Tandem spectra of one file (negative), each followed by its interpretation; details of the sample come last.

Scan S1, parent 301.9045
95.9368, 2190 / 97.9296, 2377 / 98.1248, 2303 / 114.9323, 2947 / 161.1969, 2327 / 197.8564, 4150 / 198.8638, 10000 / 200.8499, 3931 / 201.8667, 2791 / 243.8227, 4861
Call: Reads as inorganic or metal-containing ion. (p = 0.80). RT = 5.2 min Collision energy 21.5.

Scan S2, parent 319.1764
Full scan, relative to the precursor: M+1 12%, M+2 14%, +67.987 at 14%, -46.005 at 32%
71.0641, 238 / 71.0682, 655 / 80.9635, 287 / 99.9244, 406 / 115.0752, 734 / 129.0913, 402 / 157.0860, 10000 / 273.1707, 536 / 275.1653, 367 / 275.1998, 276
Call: The ion is C15H27O7-. RT = 1.2 min Collision energy 21.5.

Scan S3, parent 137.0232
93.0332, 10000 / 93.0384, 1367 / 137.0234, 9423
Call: Reads as inorganic or metal-containing ion. This scan alone may not settle the call. (p = 0.78) The spectrum may be mixed. RT = 6.1 min Collision energy 21.5.

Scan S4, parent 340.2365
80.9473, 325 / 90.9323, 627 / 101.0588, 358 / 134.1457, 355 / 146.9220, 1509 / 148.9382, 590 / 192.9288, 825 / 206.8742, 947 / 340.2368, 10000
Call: Best ion formula, uncertain: C23H31O2-. The selected precursor is its M+1 isotope peak. The spectrum may be mixed. RT = 4.1 min Collision energy 21.5.

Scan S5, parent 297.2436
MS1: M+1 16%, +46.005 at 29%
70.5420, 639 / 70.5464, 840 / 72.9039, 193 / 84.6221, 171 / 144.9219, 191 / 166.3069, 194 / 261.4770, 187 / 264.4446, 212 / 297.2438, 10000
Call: Best ion formula, uncertain: C18H33O3-. This scan alone may not settle the call. RT = 4.4 min Collision energy 21.5.

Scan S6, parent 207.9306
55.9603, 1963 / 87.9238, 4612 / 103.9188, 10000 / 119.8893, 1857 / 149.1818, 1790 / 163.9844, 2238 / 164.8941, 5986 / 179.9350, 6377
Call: Reads as inorganic or metal-containing ion. (p = 0.80). RT = 1.6 min Collision energy 21.5.

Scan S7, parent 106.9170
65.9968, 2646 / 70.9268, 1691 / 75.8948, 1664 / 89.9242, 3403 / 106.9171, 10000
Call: Reads as inorganic or metal-containing ion. (p = 0.65). RT = 8.6 min Collision energy 21.5.

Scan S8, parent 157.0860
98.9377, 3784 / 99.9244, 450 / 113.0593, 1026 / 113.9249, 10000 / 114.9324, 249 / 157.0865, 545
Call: Reads as inorganic or metal-containing ion. (p = 0.80) The spectrum may be mixed. RT = 3.9 min Collision energy 21.5.

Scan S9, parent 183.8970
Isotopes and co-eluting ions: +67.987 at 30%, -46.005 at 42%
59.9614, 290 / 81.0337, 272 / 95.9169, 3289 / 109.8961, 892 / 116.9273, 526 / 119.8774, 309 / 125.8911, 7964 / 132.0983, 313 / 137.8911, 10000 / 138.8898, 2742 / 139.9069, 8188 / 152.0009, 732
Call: Reads as inorganic or metal-containing ion. (p = 0.80). RT = 0.8 min Collision energy 21.5.

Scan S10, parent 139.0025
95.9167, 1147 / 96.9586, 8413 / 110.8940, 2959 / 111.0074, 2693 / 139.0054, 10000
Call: Reads as inorganic or metal-containing ion. (p = 0.65). RT = 0.8 min Collision energy 21.5.

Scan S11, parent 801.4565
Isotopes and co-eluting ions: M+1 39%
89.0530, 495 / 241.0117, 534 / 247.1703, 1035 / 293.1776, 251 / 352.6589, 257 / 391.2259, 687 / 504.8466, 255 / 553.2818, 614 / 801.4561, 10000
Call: Tentatively the lipid PI 32:4 (C41H71O13P, [M-H]-). (p = 0.51). RT = 9.6 min Collision energy 21.5.
Peak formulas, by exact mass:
- m/z 241.0117 C6H10O8P-
- m/z 247.1703 C16H23O2-
- m/z 391.2259 C19H36O6P-
- m/z 801.4561 C41H70O13P- (precursor)

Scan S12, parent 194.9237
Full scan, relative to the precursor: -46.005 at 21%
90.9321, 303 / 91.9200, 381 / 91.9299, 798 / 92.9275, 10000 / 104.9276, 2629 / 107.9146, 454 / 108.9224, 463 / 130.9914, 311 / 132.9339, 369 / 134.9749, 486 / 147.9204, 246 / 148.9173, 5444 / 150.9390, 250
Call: Reads as inorganic or metal-containing ion. (p = 0.80). RT = 4.1 min Collision energy 21.5.

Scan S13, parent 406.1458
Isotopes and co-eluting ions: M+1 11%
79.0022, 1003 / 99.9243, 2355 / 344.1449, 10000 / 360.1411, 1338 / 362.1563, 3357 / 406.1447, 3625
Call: Precursor loses CO2 to 362.1563, CH2O2 to 360.1411. Ranked ion formulas (unconfirmed): C24H21FNO4- (score 0.48, explains 71%). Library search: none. RT = 4.1 min Collision energy 21.5.

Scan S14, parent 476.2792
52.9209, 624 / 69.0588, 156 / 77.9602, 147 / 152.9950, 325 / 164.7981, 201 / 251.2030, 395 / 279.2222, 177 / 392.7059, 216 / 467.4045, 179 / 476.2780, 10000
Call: The ion is C23H43NO7P-. This scan alone may not settle the call. RT = 1.5 min Collision energy 21.5.

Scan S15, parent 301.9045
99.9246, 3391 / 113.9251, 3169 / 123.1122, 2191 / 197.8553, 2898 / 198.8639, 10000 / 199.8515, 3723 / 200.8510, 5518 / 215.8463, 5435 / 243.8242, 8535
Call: Reads as inorganic or metal-containing ion. (p = 0.80). RT = 6.6 min Collision energy 21.5.

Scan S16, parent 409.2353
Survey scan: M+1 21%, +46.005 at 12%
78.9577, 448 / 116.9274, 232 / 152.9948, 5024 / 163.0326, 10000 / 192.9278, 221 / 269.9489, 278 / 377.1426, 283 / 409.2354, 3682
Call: Likely the lipid LPA 16:0 (C19H39O7P, [M-H]-). This scan alone may not settle the call. (p = 0.70). RT = 4.3 min Collision energy 21.5.

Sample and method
Sample origin: Solanum lycopersicum
Mass spectrometer: Thermo Q Exactive Plus Orbitrap
Extract: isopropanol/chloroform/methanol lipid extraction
Treatment: hypoxia (48 h waterlogging)
Method: C30 reversed phase, negative mode
Strain: Moneymaker
Material: roots
Run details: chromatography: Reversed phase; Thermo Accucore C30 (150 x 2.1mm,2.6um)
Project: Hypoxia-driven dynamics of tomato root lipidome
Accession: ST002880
